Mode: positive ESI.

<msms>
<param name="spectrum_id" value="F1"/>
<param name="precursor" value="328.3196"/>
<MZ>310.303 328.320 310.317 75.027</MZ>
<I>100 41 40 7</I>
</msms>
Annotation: Best ion formula, uncertain: C20H42NO2+. Retention 30.7 min.

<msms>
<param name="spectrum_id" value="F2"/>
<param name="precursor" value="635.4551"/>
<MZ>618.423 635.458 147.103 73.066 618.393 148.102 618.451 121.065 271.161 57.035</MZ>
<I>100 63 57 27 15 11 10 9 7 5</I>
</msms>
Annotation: Formula candidates: C34H69O6P2+ (65% of fragment height). Retention 30.9 min.

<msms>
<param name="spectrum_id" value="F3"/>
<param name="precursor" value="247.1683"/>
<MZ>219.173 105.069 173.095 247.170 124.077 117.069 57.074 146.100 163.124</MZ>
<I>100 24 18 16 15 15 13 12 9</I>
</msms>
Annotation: Best ion formula, uncertain: C16H23O2+. A better scan would help confirm this. Retention 30.9 min.

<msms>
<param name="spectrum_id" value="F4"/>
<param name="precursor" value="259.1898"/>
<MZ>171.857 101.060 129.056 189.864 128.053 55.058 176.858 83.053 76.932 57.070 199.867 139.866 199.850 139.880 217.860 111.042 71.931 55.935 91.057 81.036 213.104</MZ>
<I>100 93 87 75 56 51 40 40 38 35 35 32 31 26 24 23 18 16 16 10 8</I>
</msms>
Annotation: Ion C14H27O4+, likely [M+H]+ of C14H26O4; structure open. Much of the strong signal is not assigned to this ion. Retention 30.6 min.

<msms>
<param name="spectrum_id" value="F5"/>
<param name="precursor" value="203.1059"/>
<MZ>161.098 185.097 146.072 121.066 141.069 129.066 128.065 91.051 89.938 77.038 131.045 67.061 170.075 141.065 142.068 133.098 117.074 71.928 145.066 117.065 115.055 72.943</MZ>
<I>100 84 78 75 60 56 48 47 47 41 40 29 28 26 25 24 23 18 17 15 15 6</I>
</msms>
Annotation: Mass differences fit H2O to 185.097. Small ions: 115.055 C9H7+. Retention 30.5 min.

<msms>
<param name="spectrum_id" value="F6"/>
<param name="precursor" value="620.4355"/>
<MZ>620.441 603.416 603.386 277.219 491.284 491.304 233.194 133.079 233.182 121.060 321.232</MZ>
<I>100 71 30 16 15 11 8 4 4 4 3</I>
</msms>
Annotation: Best ion formula, uncertain: C32H62NO10+. The call may need more than this one scan. (p = 0.65). Retention 30.7 min.
Ranked candidates for C32H58O10 [M+NH4]+: 37% Igepal CA, CC(C)(C)CC(C)(C)c1ccc(OCCOCCOCCOCCOCCOCCOCCOCCOCCO)cc1; 8% CCCCCCCCc1ccc(OCCOCCOCCOCCOCCOCCOCCOCCOCCO)cc1; 55% something else
Annotated peaks: m/z 491.284 C24H43O10+; m/z 603.416 C32H59O10+; m/z 620.441 C32H62NO10+ (precursor)

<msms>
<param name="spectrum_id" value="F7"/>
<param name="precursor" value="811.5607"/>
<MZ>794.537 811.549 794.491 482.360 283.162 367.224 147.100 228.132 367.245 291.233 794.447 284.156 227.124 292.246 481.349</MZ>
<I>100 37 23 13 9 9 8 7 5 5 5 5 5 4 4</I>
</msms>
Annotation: Best ion formula, uncertain: C41H80NO14+. What was isolated is the M+1 isotope of that ion. (p = 0.79). Retention 30.2 min.

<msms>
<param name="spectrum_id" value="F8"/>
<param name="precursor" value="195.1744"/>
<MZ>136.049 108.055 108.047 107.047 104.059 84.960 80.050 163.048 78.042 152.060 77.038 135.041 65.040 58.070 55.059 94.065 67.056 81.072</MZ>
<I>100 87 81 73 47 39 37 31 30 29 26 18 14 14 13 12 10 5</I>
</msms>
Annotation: Best ion formula, uncertain: C13H23O+. The call may need more than this one scan. Much of the strong signal is not assigned to this ion. Retention 30.6 min.

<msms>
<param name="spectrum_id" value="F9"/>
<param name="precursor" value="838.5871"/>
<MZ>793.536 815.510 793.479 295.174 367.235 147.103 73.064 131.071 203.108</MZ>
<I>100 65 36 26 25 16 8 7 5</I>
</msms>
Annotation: Mass differences fit C2H7N to 793.536. Small ions: 147.103 C7H15O3+, 131.071 C6H11O3+. Retention 30.3 min.

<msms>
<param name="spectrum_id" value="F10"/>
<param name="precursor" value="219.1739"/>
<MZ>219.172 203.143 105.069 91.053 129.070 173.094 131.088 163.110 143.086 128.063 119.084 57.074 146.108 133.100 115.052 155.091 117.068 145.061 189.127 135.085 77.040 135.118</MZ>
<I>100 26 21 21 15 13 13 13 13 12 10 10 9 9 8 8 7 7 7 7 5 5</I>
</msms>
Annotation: Small ions: 135.118 C10H15+, 77.040 C6H5+. Retention 30.7 min.

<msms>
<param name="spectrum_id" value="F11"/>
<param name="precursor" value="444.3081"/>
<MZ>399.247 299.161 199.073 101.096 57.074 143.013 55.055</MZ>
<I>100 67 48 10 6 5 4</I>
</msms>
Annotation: Ion C20H47NO7P+, likely [M+NH4]+ of C20H43O7P; structure open. (p = 0.87). Retention 30.6 min.
Annotated peaks: m/z 55.055 C4H7+; m/z 101.096 C6H13O+; m/z 199.073 C6H16O5P+; m/z 299.161 C12H28O6P+

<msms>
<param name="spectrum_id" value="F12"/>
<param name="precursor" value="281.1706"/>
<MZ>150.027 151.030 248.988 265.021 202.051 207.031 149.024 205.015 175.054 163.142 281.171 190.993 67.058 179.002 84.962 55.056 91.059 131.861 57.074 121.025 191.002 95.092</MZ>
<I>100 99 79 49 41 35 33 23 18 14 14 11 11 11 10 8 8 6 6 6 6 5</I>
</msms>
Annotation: Best ion formula, uncertain: C14H26NaO4+. Another ion of the same compound would help confirm this. Much of the strong signal is not assigned to this ion. Retention 30.6 min.

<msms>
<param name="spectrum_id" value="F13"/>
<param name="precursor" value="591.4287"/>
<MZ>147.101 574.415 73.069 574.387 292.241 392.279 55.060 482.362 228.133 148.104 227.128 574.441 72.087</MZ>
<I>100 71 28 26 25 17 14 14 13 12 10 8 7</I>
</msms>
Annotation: Best ion formula, uncertain: C31H60NO9+. What was isolated is the M+1 isotope of that ion. Retention 30.9 min.

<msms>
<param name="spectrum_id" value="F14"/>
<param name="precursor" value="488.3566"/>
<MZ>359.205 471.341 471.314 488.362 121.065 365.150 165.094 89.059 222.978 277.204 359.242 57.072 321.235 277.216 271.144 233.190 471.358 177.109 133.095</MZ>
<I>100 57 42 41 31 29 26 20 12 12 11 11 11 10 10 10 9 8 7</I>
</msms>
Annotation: Best ion formula, uncertain: C26H50NO7+. Retention 30.7 min.

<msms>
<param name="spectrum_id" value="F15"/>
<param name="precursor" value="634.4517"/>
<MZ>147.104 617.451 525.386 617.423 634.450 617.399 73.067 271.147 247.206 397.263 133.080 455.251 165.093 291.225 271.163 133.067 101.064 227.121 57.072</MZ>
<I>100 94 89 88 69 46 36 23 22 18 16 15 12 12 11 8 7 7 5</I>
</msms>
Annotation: Composition C33H64NO10+; not identified further. A better scan would help confirm this. (p = 0.90). Retention 30.8 min.
Annotated peaks: m/z 165.093 C10H13O2+; m/z 247.206 C17H27O+; m/z 617.423 C33H61O10+; m/z 634.450 C33H64NO10+ (precursor)

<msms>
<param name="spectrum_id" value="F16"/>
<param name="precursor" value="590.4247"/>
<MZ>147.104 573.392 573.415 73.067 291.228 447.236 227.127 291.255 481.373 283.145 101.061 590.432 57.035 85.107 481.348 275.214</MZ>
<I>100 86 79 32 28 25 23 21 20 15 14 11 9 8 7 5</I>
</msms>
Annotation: Composition C31H60NO9+; not identified further. A better scan would help confirm this. Retention 30.8 min.

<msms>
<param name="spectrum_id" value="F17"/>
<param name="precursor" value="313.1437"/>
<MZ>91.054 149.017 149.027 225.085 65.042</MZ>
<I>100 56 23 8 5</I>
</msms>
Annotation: Tentatively Benzyl butyl phthalate, CCCCOC(=O)c1ccccc1C(=O)OCc1ccccc1 or a related isomer (C19H20O4, [M+H]+). (p = 0.67). Retention 30.8 min.
Ranked candidates for C19H20O4 [M+H]+: 67% Benzyl butyl phthalate, CCCCOC(=O)c1ccccc1C(=O)OCc1ccccc1; 33% something else
Annotated peaks: m/z 91.054 C7H7+

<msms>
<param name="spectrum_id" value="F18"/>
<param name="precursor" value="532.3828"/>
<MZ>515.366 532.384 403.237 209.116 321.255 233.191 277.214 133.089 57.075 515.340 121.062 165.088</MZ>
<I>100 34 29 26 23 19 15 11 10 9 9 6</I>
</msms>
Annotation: Best ion formula, uncertain: C28H54NO8+. The call may need more than this one scan. Much of the strong signal is not assigned to this ion. Retention 30.7 min.

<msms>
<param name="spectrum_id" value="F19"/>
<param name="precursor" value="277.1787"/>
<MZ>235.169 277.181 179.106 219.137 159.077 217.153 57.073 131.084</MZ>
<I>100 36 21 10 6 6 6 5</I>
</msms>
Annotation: [M+H]+ of C17H24O3; probably C=C1C(C2C(CCC(C)=O)C2(C)C)=CCC1OC(C)=O or a near isomer. A better scan would help confirm this. (p = 0.72). Retention 30.5 min.
Ranked candidates for C17H24O3 [M+H]+: 41% C=C1C(C2C(CCC(C)=O)C2(C)C)=CCC1OC(C)=O; 9% (2,6-ditert-butyl-4-formylphenyl) acetate, CC(=O)Oc1c(C(C)(C)C)cc(C=O)cc1C(C)(C)C; 3% CC(=O)Oc1c(C)cc2c(c1O)C(C)CCC2C(C)C; 47% something else
Annotated peaks: m/z 179.106 C11H15O2+; m/z 235.169 C15H23O2+; m/z 277.181 C17H25O3+ (precursor)

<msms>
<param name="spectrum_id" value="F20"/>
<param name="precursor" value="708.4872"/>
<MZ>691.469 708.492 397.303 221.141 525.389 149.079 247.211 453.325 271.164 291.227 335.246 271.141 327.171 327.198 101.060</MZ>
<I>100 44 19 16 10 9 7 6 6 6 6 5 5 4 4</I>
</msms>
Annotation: Ion C36H70NO12+, likely [M+NH4]+ of C36H66O12; structure open. (p = 0.82). Retention 30.5 min.
Annotated peaks: m/z 101.060 C5H9O2+; m/z 221.141 C10H21O5+; m/z 271.141 C10H23O8+; m/z 691.469 C36H67O12+; m/z 708.492 C36H70NO12+ (precursor)

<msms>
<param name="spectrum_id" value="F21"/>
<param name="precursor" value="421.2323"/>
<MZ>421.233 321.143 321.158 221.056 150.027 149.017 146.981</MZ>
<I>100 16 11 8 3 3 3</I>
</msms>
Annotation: Tentatively Tri(butoxyethyl)phosphate, CCCCOCCOP(=O)(OCCOCCCC)OCCOCCCC (C18H39O7P, [M+Na]+). Likely class: Organic phosphoric acids and derivatives. (p = 0.56). Retention 30.7 min.
Ranked candidates for C18H39O7P [M+Na]+: 68% Tri(butoxyethyl)phosphate, CCCCOCCOP(=O)(OCCOCCCC)OCCOCCCC; 32% something else
Annotated peaks: m/z 146.981 C2H5NaO4P+; m/z 321.143 C12H27NaO6P+; m/z 421.233 C18H39NaO7P+ (precursor)

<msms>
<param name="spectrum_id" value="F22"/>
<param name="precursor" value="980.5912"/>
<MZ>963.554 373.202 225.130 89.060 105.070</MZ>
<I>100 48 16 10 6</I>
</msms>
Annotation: Small ions: 105.070 C8H9+, 89.060 C4H9O2+. Retention 30.8 min.

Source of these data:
Source given for the study: vinegar
Instrument: Agilent 5977B,  TripleTOF5600
Run details: material: commercial vinegar
Title: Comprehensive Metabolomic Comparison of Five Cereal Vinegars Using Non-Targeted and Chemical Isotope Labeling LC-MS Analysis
Tags: GC-MS, LC-MS
Accession: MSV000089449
